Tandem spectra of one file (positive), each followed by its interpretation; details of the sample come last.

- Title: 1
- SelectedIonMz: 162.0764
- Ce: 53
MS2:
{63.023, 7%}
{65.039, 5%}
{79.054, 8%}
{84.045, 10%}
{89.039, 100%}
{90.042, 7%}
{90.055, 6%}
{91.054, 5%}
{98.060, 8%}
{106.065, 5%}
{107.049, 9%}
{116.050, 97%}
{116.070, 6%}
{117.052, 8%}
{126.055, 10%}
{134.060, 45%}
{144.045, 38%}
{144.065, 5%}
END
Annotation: Fragments: 126.055 C6H8NO2+, 98.060 C5H8NO+, 84.045 C4H6NO+, 63.023 C5H3+. Ion formula C6H12NO4+; adduct and structure open. The spectrum may be mixed. Observed at 10.8 min.

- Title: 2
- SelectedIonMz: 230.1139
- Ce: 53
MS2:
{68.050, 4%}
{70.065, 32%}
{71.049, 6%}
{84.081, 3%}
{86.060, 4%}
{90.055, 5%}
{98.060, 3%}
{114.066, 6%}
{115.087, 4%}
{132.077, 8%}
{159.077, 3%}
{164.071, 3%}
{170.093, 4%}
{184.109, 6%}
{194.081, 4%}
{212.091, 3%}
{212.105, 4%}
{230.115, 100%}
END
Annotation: Assigned ions: 184.109 C8H14N3O2+, 132.077 C4H10N3O2+, 114.066 C4H8N3O+, 90.055 C3H8NO2+, 71.049 C4H7O+, 70.065 C4H8N+. Likely formula C9H15N3O4 ([M+H]+, ion C9H16N3O4+). (p = 0.72) The spectrum may be mixed. Observed at 10.8 min.

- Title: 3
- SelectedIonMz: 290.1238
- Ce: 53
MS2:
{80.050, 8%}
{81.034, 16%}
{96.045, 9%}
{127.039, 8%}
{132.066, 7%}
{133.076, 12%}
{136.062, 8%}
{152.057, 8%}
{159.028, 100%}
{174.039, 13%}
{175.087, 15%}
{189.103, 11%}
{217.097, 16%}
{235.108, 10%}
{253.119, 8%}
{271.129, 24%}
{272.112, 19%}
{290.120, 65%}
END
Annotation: Ion formula probably C12H20NO7+. This spectrum alone may not be enough to confirm it. Observed at 10.8 min.

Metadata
Organism listed for the study: Mus musculus
MS platform: Thermo Q Exactive Orbitrap
Study design: Germ-free NOD mice were colonized with stool microbiota from human trial participants who did or did not respond to short-chain fatty acid biotherapy. Stool metabolomes of the pups were compared between mice receiving responder and non-responder microbiota.
Run details: chromatography: HILIC; Merck SeQuant ZIC-pHILIC (150 x 2.1mm,5um); material: Feces
Study: Human to mouse microbiota transfer model demonstrates disease-modifying effects of the short-chain fatty acid biotherapy modified microbiota
Repository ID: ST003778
